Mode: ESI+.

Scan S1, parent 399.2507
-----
399.250 <100> [C18H40O7P+ (precursor)]
382.342 <3>
381.314 <6>
358.240 <2>
358.217 <4>
341.201 <5>
339.198 <4>
299.160 <24> [C12H28O6P+]
243.088 <1>
199.074 <16> [C6H16O5P+]
187.146 <1>
173.096 <1> [C12H13O+]
173.012 <2>
129.057 <1>
101.101 <2>
101.095 <1>
98.980 <3>
57.078 <1>
57.071 <1> [C4H9+]
-----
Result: [M+H]+ of C18H39O7P; a weak lead is Tri(butoxyethyl)phosphate, CCCCOCCOP(=O)(OCCOCCCC)OCCOCCCC or something close to it. Class: Organic phosphoric acids and derivatives. RT = 189 s.
Possible structures for C18H39O7P [M+H]+ (probability): 0.43 Tri(butoxyethyl)phosphate, CCCCOCCOP(=O)(OCCOCCCC)OCCOCCCC | 0.07 tris[1-(2-methylpropoxy)ethyl] phosphate, CC(C)COC(C)OP(=O)(OC(C)OCC(C)C)OC(C)OCC(C)C | 0.50 none of these

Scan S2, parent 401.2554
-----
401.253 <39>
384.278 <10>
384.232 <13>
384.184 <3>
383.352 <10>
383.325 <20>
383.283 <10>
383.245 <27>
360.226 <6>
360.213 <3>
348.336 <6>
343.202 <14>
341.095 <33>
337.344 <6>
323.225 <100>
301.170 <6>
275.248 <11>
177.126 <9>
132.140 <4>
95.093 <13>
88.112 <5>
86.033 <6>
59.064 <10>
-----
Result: Tentative composition C18H40O7P+. The selected precursor is its M+2 isotope peak. RT = 189 s

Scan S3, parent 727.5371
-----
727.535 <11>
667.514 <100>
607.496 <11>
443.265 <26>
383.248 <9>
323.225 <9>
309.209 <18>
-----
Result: Neutral losses: C2H4O2 to 667.514. Ranked ion formulas (unconfirmed): C40H76N2O7P+ 0.20. RT = 190 s

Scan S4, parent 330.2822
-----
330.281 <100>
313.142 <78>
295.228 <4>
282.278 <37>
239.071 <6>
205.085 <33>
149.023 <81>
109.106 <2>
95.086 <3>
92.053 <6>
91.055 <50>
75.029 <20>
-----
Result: Ion C19H40NOS+, likely [M+H]+ of C19H39NOS; structure open. RT = 190 s

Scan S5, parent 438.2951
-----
438.294 <25> [C21H45NO6P+ (precursor)]
421.348 <15>
421.271 <100> [C21H42O6P+ (NH3 lost)]
403.323 <9>
397.221 <4>
287.237 <9> [C20H31O+]
239.150 <8>
169.025 <71> [C4H10O5P+]
133.083 <3>
113.001 <13> [CH6O4P+]
-----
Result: Tentative composition C21H45NO6P+. This spectrum alone may not be enough to confirm it. RT = 191 s

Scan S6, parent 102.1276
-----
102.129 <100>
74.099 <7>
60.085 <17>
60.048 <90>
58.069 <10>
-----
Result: Tentative composition C6H16N+. RT = 196 s

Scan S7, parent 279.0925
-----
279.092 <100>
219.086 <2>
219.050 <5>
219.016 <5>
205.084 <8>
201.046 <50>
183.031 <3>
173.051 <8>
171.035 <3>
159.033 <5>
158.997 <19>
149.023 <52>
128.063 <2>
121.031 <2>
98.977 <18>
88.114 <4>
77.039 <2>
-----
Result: Ion formula C18H16OP+; adduct and structure open. RT = 197 s

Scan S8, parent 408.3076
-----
408.308 <25> [C24H42NO4+ (precursor)]
391.284 <55> [C24H39O4+ (NH3 lost)]
362.300 <6>
279.157 <10> [C16H23O4+]
266.175 <6> [C15H24NO3+]
250.176 <20>
221.175 <19> [C11H25O4+]
167.033 <15> [C8H7O4+]
149.022 <100> [C8H5O3+]
71.087 <3>
-----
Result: Ion C24H42NO4+, likely [M+NH4]+ of C24H38O4; structure open. Class: Benzene and substituted derivatives. RT = 197 s.
Possible structures for C24H38O4 [M+NH4]+ (probability): 0.30 Bis(2-ethylhexyl) terephthalate, CCCCC(CC)COC(=O)c1ccc(C(=O)OCC(CC)CCCC)cc1 | 0.09 bis(2-ethylhexyl) benzene-1,3-dicarboxylate, CCCCC(CC)COC(=O)c1cccc(C(=O)OCC(CC)CCCC)c1 | 0.06 dioctyl benzene-1,4-dicarboxylate, CCCCCCCCOC(=O)c1ccc(C(=O)OCCCCCCCC)cc1 | 0.04 bis(6-methylheptyl) benzene-1,3-dicarboxylate, CC(C)CCCCCOC(=O)c1cccc(C(=O)OCCCCCC(C)C)c1 | 0.04 dioctyl benzene-1,3-dicarboxylate, CCCCCCCCOC(=O)c1cccc(C(=O)OCCCCCCCC)c1 | 0.47 none of these

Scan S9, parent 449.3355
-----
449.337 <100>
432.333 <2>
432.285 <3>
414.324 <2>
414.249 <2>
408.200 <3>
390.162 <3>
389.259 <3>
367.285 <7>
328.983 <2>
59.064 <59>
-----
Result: Ion formula C26H45N2O4+; adduct and structure open. This ion alone may not settle the call. RT = 198 s

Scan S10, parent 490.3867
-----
490.387 <100> [C30H52NO4+ (precursor)]
473.342 <3>
455.336 <32>
432.365 <2>
391.281 <3> [C24H39O4+ (C6H13N lost)]
313.273 <14> [C19H37O3+]
100.113 <54> [C6H14N+]
83.089 <4>
-----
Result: Ion C30H52NO4+, likely [M+H]+ of C30H51NO4; structure open. Class: Steroids and steroid derivatives. RT = 201 s

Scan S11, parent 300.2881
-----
300.289 <29> [C18H38NO2+ (precursor)]
283.263 <100> [C18H35O2+ (NH3 lost)]
283.233 <10>
283.221 <13>
283.178 <45>
283.149 <4>
283.129 <6>
282.282 <9>
265.267 <6>
265.251 <31> [C18H33O+ (H2O + NH3 lost)]
265.196 <8>
257.158 <8>
247.241 <23> [C18H31+ (2 H2O + NH3 lost)]
227.197 <10>
195.171 <5>
188.012 <7>
187.012 <5>
177.113 <7>
163.150 <8>
163.114 <6>
139.115 <6>
135.122 <16>
133.086 <17>
130.935 <7>
127.080 <13>
121.099 <8>
115.078 <10>
107.091 <5>
102.132 <6>
95.091 <9>
89.060 <6>
88.115 <16>
81.069 <13> [C6H9+]
77.040 <4>
71.090 <4>
57.073 <14>
-----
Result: Probably FA 18:1, C18H34O2, as [M+NH4]+. This scan alone may not settle the call. RT = 202 s

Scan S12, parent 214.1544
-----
214.154 <100> [C10H20N3O2+ (precursor)]
197.129 <86> [C10H17N2O2+ (NH3 lost)]
172.990 <5>
155.083 <29>
154.976 <4>
131.089 <12>
130.097 <7> [C5H12N3O+ (C5H8O lost)]
127.088 <23>
127.044 <5>
113.035 <25> [C4H5N2O2+]
85.051 <3>
85.041 <16>
-----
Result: Tentative composition C10H20N3O2+. This ion alone may not settle the call. RT = 204 s

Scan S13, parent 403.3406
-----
403.336 <39>
385.331 <100> [C23H45O4+ (H2O lost)]
101.060 <3>
-----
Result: Ion C23H47O5+, likely [M+H]+ of C23H46O5; structure open. Class: Fatty Acyls. This scan alone may not settle the call. RT = 207 s.
Possible structures for C23H46O5 [M+H]+ (probability): 0.18 [3-hydroxy-2,2-bis(hydroxymethyl)propyl] octadecanoate, CCCCCCCCCCCCCCCCCC(=O)OCC(CO)(CO)CO | 0.05 CC(CCC(C(=O)OCC(CO)(CO)CO)C(C)CC(C)(C)C)CC(C)(C)C | 0.77 none of these

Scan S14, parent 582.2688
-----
582.274 <17> [C29H46NO7P2+ (precursor)]
565.245 <100> [C29H43O7P2+ (NH3 lost)]
509.181 <34> [C25H35O7P2+ (C4H11N lost)]
453.116 <8>
279.114 <6> [C15H20O3P+]
223.050 <7>
-----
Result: Tentative composition C29H46NO7P2+. RT = 208 s

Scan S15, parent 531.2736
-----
531.269 <100> [C33H39O6+ (precursor)]
514.361 <2>
411.183 <6> [C24H27O6+]
397.199 <7> [C24H29O5+]
307.120 <2> [C16H19O6+]
263.125 <1>
243.101 <2> [C15H15O3+]
235.155 <2> [C11H23O5+]
199.107 <1>
157.108 <2>
135.079 <1>
133.065 <8> [C9H9O+]
119.086 <39> [C9H11+]
117.066 <2>
-----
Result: Tentative composition C33H39O6+. This ion alone may not settle the call. RT = 211 s

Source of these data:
Source: Homo sapiens
Clinical group: Sudden Infant Death Syndrome
Material: postmortem serum
Method: positive mode
Data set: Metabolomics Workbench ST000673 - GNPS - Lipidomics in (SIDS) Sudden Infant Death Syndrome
